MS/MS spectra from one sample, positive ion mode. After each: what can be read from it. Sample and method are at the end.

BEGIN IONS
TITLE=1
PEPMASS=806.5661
184.0746 999 C5H15NO4P+
806.5712 457 precursor
185.0770 83
623.5059 42
86.0934 37
184.0398 28
624.5109 27
550.3365 26
184.1689 25
626.5520 24
403.9445 19
496.3082 19
593.0568 19
194.1127 17
243.1426 17
124.9984 16
138.0298 16
205.0910 16
315.1505 16
358.9420 16
368.2255 16
505.3723 16
568.3480 16
758.9105 16
617.3760 16
677.3958 16
700.9003 16
262.2523 15
470.2233 15
476.7084 15
215.1427 15
552.5073 15
591.1376 15
604.4727 15
321.0330 14
642.7670 14
END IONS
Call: Likely the lipid PC 38:6 (C46H80NO8P, [M+H]+). Retention 6.3 min.

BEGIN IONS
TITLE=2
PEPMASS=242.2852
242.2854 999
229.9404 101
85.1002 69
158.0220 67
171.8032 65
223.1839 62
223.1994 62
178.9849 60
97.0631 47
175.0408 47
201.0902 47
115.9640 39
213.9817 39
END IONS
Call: The ion is C16H36N+. Retention 6.4 min.

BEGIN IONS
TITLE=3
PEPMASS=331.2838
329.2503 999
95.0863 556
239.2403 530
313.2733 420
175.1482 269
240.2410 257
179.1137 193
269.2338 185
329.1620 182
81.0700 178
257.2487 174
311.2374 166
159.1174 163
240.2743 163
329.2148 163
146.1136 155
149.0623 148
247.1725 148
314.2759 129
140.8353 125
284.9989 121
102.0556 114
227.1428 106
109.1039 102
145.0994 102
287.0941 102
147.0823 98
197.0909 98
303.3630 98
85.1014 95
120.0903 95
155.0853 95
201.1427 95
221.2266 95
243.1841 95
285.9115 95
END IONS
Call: Tentative composition C19H39O4+. Some main peaks are unassigned, so the spectrum may be mixed. Retention 6.4 min.

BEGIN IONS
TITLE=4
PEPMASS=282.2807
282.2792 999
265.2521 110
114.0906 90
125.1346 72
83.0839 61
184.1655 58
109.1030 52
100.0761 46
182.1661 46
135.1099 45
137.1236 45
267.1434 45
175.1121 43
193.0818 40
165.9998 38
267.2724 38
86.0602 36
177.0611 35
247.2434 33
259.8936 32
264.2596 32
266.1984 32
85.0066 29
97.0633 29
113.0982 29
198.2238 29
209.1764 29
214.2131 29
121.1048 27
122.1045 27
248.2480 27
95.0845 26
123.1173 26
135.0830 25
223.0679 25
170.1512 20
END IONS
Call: Tentative composition C18H36NO+. Retention 6.5 min.

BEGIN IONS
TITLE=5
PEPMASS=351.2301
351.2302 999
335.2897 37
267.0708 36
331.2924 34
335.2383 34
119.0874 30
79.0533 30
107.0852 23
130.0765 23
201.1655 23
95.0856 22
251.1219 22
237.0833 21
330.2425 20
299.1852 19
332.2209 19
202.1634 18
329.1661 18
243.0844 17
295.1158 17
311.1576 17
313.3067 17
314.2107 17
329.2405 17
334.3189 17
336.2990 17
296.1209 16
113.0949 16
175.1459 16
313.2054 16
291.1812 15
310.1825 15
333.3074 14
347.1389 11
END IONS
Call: The ion is C22H32NaO2+. This ion alone may not settle the call. Retention 6.5 min.

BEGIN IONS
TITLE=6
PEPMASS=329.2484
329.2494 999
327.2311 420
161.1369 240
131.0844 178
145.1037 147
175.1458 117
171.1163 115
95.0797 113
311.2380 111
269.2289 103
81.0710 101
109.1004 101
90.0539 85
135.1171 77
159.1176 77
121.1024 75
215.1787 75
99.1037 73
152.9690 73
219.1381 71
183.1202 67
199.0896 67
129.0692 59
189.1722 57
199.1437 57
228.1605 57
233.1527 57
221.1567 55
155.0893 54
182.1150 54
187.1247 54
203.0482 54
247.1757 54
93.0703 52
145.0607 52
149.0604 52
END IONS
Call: The ion is C22H33O2+. Retention 6.6 min.

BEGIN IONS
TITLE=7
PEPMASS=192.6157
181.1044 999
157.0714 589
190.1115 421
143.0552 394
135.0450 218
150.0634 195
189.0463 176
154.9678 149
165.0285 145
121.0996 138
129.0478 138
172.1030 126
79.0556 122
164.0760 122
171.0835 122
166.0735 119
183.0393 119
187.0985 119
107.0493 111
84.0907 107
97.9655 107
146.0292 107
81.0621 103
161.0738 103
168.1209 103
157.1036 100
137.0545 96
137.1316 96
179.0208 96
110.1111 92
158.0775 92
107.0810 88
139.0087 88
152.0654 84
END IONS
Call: No confident formula. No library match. Retention 6.6 min.

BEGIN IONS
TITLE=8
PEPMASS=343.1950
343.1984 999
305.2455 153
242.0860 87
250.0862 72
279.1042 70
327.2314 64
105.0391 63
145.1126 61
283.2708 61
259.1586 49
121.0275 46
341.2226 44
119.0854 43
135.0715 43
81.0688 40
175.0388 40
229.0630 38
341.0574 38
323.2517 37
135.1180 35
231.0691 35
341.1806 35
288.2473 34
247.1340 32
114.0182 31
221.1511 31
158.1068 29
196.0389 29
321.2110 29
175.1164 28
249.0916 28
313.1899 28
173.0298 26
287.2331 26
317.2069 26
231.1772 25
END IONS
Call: Small ions: 135.1180 C10H15+, 114.0182 C4H4NO3+. No confident formula. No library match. Retention 6.6 min.

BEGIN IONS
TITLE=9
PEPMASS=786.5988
184.0742 999 C5H15NO4P+
786.6053 215 precursor
783.5712 169
782.5745 114
125.0007 84 C2H6O4P+
784.5726 77
185.0754 73
603.5334 73
146.9836 57 C4H4O4P+
723.4951 53
361.1725 38
600.5037 28
363.1672 27
604.5386 26
129.1022 24
605.5442 21
385.3454 21
649.5144 20
783.4931 20
367.3388 20
783.4224 20
478.3299 20
599.5157 18
215.0221 16
724.3712 16
600.2731 15
184.0406 14
383.1888 14
398.2428 14
331.6558 14
784.4921 14
86.1009 13
480.0696 13
355.9106 13
369.3536 13
603.2070 13
END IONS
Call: Tentative composition C44H85NO8P+. A better scan would help confirm this. Retention 6.7 min.

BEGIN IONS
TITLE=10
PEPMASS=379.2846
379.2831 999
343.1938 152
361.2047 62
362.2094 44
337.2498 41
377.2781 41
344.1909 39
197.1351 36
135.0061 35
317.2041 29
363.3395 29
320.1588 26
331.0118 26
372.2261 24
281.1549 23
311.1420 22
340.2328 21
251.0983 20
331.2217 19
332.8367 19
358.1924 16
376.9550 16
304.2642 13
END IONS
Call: Tentative composition C21H40NaO4+. This ion alone may not settle the call. Retention 6.7 min.

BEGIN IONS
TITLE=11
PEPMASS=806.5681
184.0747 999 C5H15NO4P+
806.5700 261 precursor
385.3525 148
367.3434 126
368.3384 57
386.3525 45
264.2689 40 C18H34N+
185.0778 39
146.9795 36
710.5957 29
369.3481 27
623.5099 26
518.6812 25
455.3170 24
339.2246 23
125.0012 21
213.1647 20
154.8501 20
710.6293 19
82.0737 19
147.1154 19
283.2376 19
289.2025 19
388.7034 19
379.2818 18
804.5398 18
529.2906 17
624.9169 17
161.1290 17
404.3585 17
673.2047 17
724.5151 17
186.0811 16
191.1852 16
185.0533 16
577.5226 16
END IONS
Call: C46H81NO8P+; most likely C46H80NO8P as [M+H]+. No structure assigned. Class: Glycerophospholipids. Retention 6.7 min.

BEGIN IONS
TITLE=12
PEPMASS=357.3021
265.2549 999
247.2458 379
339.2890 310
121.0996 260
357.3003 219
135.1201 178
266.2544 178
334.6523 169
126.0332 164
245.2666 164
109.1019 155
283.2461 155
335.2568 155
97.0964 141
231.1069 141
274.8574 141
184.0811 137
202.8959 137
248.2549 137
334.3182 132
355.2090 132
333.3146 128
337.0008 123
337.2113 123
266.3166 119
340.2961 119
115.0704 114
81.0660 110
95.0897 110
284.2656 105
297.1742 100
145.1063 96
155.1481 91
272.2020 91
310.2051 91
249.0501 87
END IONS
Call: C21H41O4+; most likely C21H40O4 as [M+H]+. No structure assigned. Some main peaks are unassigned, so the spectrum may be mixed. Retention 6.7 min.

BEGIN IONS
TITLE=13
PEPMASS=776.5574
385.2726 999
776.5590 564 precursor
184.0722 295
262.2526 249 C18H32N+
635.5397 243
392.2931 225 C20H43NO4P+
343.2010 160
204.0845 152
131.0865 139 C10H11+
386.2603 103
636.5625 103
366.1496 100
292.1006 97
307.3032 86 C21H39O+
508.2840 80 C27H43NO6P+
637.5468 80
774.5968 80
393.2834 72 C27H37O2+
448.3181 70 C23H47NO5P+
505.3582 67
263.2597 63
774.6427 63
205.0871 59
736.0328 59
186.0740 56
528.5326 56
693.9857 56
243.0789 53 C11H16O4P+
294.3133 52
530.5449 52
774.5101 52
129.0727 49
187.0905 49
115.0561 47
175.1033 47
255.0629 47 C8H16O7P+
END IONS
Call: Tentative composition C45H79NO7P+. Class: Glycerophospholipids. Retention 6.7 min.

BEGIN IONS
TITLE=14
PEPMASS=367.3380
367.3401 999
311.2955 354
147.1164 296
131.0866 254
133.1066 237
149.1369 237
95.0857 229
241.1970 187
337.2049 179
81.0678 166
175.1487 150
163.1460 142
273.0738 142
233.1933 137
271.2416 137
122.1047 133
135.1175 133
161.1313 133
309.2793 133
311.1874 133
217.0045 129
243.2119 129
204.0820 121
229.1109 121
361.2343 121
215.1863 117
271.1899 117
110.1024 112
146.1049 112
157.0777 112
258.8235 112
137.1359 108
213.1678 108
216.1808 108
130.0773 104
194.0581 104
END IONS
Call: Tentative composition C27H43+. A better scan would help confirm this. Some main peaks are unassigned, so the spectrum may be mixed. Retention 6.7 min.

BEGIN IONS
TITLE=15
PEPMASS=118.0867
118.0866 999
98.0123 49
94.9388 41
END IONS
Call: Tentative composition C5H12NO2+. A better scan would help confirm this. Retention 6.8 min.

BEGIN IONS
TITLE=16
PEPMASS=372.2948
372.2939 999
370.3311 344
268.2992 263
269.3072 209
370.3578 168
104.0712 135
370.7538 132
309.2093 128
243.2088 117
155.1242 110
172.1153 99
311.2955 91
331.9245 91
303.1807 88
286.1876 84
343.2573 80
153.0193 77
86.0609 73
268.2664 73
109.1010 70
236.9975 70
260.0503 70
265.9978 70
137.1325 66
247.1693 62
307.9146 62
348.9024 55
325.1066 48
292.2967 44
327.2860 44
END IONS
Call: Small ions: 104.0712 C4H10NO2+, 86.0609 C4H8NO+. No confident formula. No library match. Retention 7.0 min.

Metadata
Source: Mus musculus
Instrument: maXis
Study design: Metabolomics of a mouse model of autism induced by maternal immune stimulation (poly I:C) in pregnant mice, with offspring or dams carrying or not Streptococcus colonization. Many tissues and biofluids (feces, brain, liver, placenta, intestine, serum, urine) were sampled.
Run details: treatment: poly I:C, no Streptococcus; material: brain
Study: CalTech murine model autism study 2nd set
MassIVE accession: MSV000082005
